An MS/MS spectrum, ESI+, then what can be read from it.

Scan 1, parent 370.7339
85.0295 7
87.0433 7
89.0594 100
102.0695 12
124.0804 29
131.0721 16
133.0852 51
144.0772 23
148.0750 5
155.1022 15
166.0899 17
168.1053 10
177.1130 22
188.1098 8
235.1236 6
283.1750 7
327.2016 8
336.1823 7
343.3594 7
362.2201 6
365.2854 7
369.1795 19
By mass alone: 89.0594 C4H9O2+, 87.0433 C4H7O2+. No confident formula. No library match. It comes off at 145 s.

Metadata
Organism or sample type: Homo sapiens
Mass spectrometer: maXis
Preparation in this study: Fecal swab heads extracted with 90% ethanol-water, sonicated, dried and resuspended; reverse-phase C18 UHPLC on Bruker Impact HD qTOF, positive ESI, data-dependent MS/MS.
Extract: 90% ethanol-water
Material: feces (swab extract)
Project: AMG Veg 500 09222016
Repository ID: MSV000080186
